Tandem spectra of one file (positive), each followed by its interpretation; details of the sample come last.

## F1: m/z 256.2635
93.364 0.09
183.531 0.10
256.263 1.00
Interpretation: Tentative composition C16H34NO+. Possibly formed in the source. RT 21.4 min. CE 30.

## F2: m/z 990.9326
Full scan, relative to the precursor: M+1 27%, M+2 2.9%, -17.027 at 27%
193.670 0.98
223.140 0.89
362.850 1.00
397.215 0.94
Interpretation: Tentative composition C63H122NO6+. What was isolated is the M+2 isotope of that ion. RT 21.4 min. CE 30.

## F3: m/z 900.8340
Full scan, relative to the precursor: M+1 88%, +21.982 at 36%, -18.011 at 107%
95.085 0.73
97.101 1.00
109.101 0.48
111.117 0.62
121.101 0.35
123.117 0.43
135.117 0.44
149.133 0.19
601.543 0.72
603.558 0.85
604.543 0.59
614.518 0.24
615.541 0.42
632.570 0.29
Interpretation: Tentative composition C58H110NO5+. This scan alone may not settle the call. RT 21.4 min. CE 30.

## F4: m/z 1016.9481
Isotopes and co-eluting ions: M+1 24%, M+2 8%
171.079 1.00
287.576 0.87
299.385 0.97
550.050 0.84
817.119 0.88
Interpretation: Tentative composition C65H124NO6+. What was isolated is the M+2 isotope of that ion. RT 21.4 min. CE 30.

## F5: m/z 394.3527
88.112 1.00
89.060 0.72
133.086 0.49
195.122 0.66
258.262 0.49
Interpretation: Tentative composition C21H48NO5+. RT 21.4 min. CE 30.

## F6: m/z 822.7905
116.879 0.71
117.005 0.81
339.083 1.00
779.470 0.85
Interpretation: Tentative composition C52H104NO5+. This scan alone may not settle the call. RT 21.4 min. CE 30.

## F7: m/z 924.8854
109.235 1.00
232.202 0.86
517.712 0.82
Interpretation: Tentative composition C58H116NO6+. What was isolated is the M+2 isotope of that ion. The spectrum may be mixed. RT 21.4 min. CE 30.

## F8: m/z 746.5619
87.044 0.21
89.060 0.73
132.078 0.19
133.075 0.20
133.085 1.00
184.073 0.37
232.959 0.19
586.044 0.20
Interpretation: Fragments with one fitting formula: 89.060 C4H9O2+, 87.044 C4H7O2+. Possible markers: 89.060 (polyethylene glycol unit). RT 21.4 min. CE 30.

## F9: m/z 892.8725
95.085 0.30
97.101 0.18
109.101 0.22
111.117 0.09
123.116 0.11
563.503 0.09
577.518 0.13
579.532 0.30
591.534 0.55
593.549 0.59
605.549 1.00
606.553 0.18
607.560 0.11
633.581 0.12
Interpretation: Fragments with one fitting formula: 109.101 C8H13+, 97.101 C7H13+, 95.085 C7H11+. RT 21.4 min. CE 30.

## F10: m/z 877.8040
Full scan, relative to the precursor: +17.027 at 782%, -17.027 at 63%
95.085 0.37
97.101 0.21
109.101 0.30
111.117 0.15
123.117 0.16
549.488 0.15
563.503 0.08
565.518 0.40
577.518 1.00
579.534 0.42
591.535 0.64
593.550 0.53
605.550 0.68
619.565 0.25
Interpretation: Tentative composition C55H106NO6+. RT 21.4 min. CE 30.

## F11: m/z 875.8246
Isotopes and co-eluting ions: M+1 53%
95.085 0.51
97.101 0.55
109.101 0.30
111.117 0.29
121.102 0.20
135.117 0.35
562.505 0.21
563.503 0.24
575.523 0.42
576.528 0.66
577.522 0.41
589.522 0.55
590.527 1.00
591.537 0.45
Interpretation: Tentative composition C56H108NO5+. RT 21.4 min. CE 30.

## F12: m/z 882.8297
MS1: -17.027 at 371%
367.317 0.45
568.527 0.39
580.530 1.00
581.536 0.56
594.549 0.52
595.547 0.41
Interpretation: Tentative composition C58H108NO4+. This ion alone may not settle the call. RT 21.4 min. CE 30.

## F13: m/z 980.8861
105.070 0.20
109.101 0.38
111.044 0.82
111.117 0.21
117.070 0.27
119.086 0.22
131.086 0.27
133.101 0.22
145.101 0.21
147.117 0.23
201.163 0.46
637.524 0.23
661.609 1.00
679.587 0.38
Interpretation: Ion formula C60H118NO8+; adduct and structure open. This scan alone may not settle the call. The spectrum may be mixed. RT 21.4 min. CE 30.

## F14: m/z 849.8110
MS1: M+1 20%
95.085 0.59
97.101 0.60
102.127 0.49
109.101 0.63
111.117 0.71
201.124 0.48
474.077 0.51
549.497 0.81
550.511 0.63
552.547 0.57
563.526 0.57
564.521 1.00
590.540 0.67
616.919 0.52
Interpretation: Tentative composition C54H106NO5+. What was isolated is the M+1 isotope of that ion. RT 21.4 min. CE 30.

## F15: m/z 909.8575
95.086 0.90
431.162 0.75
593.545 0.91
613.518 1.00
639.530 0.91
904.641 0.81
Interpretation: Ion formula C56H113N2O6+; adduct and structure open. This ion alone may not settle the call. The spectrum may be mixed. RT 21.4 min. CE 30.

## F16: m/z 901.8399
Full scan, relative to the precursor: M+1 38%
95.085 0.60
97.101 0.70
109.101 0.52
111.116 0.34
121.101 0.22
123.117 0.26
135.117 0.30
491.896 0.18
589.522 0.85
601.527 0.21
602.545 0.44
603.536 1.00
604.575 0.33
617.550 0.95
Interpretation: Tentative composition C58H110NO5+. What was isolated is the M+1 isotope of that ion. RT 21.4 min. CE 30.

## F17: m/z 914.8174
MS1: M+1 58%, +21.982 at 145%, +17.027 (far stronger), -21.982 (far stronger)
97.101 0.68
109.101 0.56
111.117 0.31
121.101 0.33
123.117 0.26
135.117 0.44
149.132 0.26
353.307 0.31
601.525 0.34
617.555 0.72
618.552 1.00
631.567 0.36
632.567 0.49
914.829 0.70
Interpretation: Ion formula C58H108NO6+; adduct and structure open. RT 21.4 min. CE 30.

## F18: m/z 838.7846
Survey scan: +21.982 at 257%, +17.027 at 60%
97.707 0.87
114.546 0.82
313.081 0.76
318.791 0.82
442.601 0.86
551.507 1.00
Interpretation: Tentative composition C52H104NO6+. Some main peaks are unassigned, so the spectrum may be mixed. RT 21.4 min. CE 30.

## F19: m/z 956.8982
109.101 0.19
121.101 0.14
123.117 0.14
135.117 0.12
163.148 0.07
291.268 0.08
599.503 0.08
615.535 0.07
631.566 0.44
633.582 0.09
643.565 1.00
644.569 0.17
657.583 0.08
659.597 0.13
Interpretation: Tentative composition C62H118NO5+. This ion alone may not settle the call. RT 21.4 min. CE 30.

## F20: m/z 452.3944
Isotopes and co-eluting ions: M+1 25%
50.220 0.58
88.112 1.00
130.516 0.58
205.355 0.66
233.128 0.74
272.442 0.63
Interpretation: Tentative composition C24H54NO6+. This scan alone may not settle the call. Some main peaks are unassigned, so the spectrum may be mixed. RT 21.4 min. CE 30.

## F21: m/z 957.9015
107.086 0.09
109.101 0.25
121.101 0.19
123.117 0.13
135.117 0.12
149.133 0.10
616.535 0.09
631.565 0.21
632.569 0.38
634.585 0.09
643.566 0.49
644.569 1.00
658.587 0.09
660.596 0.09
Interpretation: Fragments with one fitting formula: 123.117 C9H15+, 121.101 C9H13+, 109.101 C8H13+. The spectrum may be mixed. RT 21.4 min. CE 30.

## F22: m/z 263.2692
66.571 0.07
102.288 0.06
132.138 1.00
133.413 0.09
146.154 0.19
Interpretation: Tentative composition C14H35N2O2+. This scan alone may not settle the call. RT 21.4 min. CE 30.

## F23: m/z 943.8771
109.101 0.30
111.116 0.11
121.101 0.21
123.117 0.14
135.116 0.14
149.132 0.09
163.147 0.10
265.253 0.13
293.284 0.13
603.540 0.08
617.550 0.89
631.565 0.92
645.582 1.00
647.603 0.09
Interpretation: Fragments with one fitting formula: 135.116 C10H15+, 121.101 C9H13+, 109.101 C8H13+. RT 21.4 min. CE 30.

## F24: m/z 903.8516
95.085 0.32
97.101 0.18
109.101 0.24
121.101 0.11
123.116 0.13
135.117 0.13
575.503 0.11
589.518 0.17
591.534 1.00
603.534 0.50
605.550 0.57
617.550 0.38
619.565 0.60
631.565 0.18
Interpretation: Fragments with one fitting formula: 109.101 C8H13+, 97.101 C7H13+, 95.085 C7H11+. RT 21.4 min. CE 30.

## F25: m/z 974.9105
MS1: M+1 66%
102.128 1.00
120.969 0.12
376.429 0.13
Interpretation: Tentative composition C62H120NO6+. RT 21.4 min. CE 30.

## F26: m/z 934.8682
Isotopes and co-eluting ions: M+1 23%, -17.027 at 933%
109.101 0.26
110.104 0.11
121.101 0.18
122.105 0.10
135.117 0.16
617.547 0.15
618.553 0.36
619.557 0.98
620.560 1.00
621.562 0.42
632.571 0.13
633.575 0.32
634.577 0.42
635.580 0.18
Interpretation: Ion formula C59H114NO6+; adduct and structure open. What was isolated is the M+2 isotope of that ion. RT 21.4 min. CE 30.

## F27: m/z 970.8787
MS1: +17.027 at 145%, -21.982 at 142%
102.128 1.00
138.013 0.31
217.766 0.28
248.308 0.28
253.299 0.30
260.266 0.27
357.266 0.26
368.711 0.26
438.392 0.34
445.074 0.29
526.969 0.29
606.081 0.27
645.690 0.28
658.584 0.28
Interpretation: Ion formula C60H117NNaO6+; adduct and structure open. This ion alone may not settle the call. Some main peaks are unassigned, so the spectrum may be mixed. RT 21.4 min. CE 30.

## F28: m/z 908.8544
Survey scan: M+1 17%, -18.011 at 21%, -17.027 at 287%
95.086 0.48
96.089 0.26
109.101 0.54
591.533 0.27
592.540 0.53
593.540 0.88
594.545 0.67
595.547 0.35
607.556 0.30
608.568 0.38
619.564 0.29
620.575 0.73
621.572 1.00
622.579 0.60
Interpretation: Tentative composition C57H112NO6+. What was isolated is the M+2 isotope of that ion. RT 21.4 min. CE 30.

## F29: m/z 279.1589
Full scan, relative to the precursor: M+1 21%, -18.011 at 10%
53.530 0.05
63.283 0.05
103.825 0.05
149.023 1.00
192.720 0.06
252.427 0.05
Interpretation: Likely formula C16H22O4 ([M+H]+, ion C16H23O4+). Class: Benzene and substituted derivatives. This scan alone may not settle the call. RT 21.4 min. CE 30.
Possible structures for C16H22O4 [M+H]+ (probability): Dibutyl phthalate, CCCCOC(=O)c1ccccc1C(=O)OCCCC, p=29% | Diisobutyl phthalate, CC(C)COC(=O)c1ccccc1C(=O)OCC(C)C, p=11% | Octyl hydrogen phthalate, CCCCCCCCOC(=O)c1ccccc1C(=O)O, p=3% | other, p=57%

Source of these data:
MS platform: Thermo Orbitrap ID-X Tribrid
Study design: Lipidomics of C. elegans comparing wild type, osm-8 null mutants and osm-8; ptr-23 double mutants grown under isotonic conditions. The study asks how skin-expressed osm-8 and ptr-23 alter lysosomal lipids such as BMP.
Method: positive mode lipidomics, C18
Run type: pooled QC
This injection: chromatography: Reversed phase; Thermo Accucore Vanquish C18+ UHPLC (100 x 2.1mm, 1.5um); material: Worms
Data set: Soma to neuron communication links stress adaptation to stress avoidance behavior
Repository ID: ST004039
